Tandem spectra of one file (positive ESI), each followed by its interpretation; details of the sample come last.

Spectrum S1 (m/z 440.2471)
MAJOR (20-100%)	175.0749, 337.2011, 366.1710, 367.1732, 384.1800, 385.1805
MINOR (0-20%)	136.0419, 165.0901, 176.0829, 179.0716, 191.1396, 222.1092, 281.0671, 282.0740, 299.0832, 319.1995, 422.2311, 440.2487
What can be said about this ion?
Formula candidates: C26H34NO5+, score 0.08. Eluted at 9.5 min.

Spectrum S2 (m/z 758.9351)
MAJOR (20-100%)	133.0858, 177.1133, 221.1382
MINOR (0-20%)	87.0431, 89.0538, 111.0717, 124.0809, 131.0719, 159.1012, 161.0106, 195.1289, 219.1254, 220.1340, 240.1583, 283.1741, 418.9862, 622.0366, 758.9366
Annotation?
Small ions: 87.0431 C4H7O2+. Eluted at 3.2 min.

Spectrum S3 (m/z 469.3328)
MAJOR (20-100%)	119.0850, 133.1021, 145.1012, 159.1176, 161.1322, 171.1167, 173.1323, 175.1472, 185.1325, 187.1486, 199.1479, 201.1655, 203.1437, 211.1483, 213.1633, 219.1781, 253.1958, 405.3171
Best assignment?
Composition C30H45O4+; not identified further. Likely class: Prenol lipids. Eluted at 4.2 min.
Peak assignments: m/z 119.0850 C9H11+ | m/z 133.1021 C10H13+ | m/z 145.1012 C11H13+ | m/z 159.1176 C12H15+ | m/z 161.1322 C12H17+ | m/z 171.1167 C13H15+ | m/z 173.1323 C13H17+ | m/z 175.1472 C13H19+ | m/z 185.1325 C14H17+ | m/z 187.1486 C14H19+ | m/z 199.1479 C15H19+ | m/z 203.1437 C14H19O+ | m/z 211.1483 C16H19+ | m/z 213.1633 C16H21+ | m/z 253.1958 C19H25+ | m/z 405.3171 C29H41O+ loss of CH2O2 + H2O
Chance of each structure for C30H46O5 [M+H-H2O]+: Quillaic acid, CC1(C)CCC2(C(=O)O)C(O)CC3(C)C(=CCC4C5(C)CCC(O)C(C)(C=O)C5CCC43C)C2C1 (0.11) | other (0.89)

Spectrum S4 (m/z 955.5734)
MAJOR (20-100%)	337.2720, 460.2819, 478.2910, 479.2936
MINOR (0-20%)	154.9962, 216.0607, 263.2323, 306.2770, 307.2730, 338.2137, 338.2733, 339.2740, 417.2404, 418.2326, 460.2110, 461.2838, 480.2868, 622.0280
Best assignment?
Ion formula probably C46H89N2O14P2+. Likely class: Glycerophospholipids. Eluted at 6.5 min.
Peak assignments: m/z 263.2323 C13H31N2O3+ | m/z 460.2819 C23H43NO6P+ | m/z 478.2910 C23H45NO7P+

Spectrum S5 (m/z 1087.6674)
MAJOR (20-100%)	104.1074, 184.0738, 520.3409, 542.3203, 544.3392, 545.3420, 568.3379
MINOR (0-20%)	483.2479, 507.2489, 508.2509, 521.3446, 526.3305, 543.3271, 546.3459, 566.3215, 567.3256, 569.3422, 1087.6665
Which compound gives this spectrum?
Composition C56H101N2O14P2+; not identified further. Much of the strong signal is not assigned to this ion. Eluted at 6.7 min.

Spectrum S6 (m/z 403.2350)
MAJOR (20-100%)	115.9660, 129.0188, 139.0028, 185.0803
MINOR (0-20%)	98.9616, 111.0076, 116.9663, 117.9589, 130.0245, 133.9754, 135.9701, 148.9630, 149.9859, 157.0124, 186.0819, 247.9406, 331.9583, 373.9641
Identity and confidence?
C20H35O8+; most likely C20H34O8 as [M+H]+. No structure assigned. Likely class: Carboxylic acids and derivatives. Eluted at 9.4 min.
Peak assignments: m/z 111.0076 C5H3O3+ | m/z 129.0188 C5H5O4+ | m/z 157.0124 C6H5O5+ | m/z 185.0803 C9H13O4+

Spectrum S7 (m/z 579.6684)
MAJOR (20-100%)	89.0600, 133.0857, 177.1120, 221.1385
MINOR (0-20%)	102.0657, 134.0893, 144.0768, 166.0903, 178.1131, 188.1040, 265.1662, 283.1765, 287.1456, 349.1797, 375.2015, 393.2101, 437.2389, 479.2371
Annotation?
Small ions: 102.0657 C3H8N3O+, 89.0600 C4H9O2+. Commonly read as 89.0600 (polyethylene glycol unit), though other structures fit. Eluted at 3.3 min.

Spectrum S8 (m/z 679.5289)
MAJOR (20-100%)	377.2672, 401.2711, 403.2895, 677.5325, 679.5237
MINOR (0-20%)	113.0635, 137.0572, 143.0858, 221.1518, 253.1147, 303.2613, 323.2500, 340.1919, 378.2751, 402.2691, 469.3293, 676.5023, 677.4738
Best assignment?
Small ions: 143.0858 C11H11+. Eluted at 16.3 min.

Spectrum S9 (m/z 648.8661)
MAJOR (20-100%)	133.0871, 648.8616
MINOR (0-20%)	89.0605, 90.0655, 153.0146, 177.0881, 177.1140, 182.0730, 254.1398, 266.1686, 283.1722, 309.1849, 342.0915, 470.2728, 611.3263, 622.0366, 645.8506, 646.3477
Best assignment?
Small ions: 133.0871 C6H13O3+, 89.0605 C4H9O2+. Commonly read as 133.0871 (polyethylene glycol unit), 89.0605 (polyethylene glycol unit), though other structures fit. Eluted at 2.9 min.

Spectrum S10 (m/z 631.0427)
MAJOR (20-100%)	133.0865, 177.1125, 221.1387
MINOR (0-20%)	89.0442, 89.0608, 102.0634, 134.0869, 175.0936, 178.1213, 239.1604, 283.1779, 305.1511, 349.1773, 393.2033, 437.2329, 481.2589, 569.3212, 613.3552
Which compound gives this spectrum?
Small ions: 133.0865 C6H13O3+, 89.0608 C4H9O2+. Commonly read as 133.0865 (polyethylene glycol unit), 89.0608 (polyethylene glycol unit), though other structures fit. Eluted at 3.5 min.

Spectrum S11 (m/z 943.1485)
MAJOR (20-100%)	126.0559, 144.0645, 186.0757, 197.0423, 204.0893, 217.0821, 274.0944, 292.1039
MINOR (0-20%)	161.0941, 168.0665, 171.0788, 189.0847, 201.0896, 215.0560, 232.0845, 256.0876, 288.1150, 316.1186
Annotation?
Small ions: 168.0665 C8H10NO3+, 126.0559 C6H8NO2+. Eluted at 4.2 min.

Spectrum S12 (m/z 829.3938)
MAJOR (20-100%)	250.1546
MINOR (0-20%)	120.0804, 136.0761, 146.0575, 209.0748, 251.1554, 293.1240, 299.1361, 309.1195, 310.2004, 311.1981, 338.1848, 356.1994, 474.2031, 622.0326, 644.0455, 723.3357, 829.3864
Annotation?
Small ions: 136.0761 C8H10NO+, 120.0804 C8H10N+. Eluted at 3.6 min.

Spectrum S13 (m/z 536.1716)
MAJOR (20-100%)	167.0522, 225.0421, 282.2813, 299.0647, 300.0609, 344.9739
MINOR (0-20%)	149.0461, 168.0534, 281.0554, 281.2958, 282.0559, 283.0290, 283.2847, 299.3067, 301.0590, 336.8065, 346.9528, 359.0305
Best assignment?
Likely siloxane background ion. Eluted at 16.4 min.

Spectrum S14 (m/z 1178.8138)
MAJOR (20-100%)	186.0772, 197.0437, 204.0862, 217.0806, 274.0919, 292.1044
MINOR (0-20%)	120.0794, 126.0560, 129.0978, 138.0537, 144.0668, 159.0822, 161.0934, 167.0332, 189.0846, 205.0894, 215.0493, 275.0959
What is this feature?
Ion formula probably C59H108N11O13+. Eluted at 4.1 min.
Peak assignments: m/z 126.0560 C6H8NO2+ | m/z 138.0537 C5H6N4O+• | m/z 167.0332 C8H7O4+ | m/z 197.0437 C9H9O5+ | m/z 204.0862 C8H14NO5+

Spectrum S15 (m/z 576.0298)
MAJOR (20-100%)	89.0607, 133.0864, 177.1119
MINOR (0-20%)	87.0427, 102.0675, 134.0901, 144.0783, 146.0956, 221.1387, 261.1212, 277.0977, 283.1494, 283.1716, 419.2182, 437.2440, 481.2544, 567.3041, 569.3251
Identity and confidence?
Small ions: 133.0864 C6H13O3+, 89.0607 C4H9O2+. Commonly read as 133.0864 (polyethylene glycol unit), 89.0607 (polyethylene glycol unit), though other structures fit. Eluted at 3.4 min.

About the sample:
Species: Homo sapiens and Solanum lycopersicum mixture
Acquired on: maXis
Study design: Benchmark dataset of defined mixtures of four extracts (NIST human serum, two human fecal samples, tomato seedling) at different ratios, run in triplicate. Three chromatographic conditions were run on a qTOF to test ordination methods.
Extract: 70/30 methanol/water, SPE Oasis HLB
Material: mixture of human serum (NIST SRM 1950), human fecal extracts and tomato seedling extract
Serum percent: 75
Study: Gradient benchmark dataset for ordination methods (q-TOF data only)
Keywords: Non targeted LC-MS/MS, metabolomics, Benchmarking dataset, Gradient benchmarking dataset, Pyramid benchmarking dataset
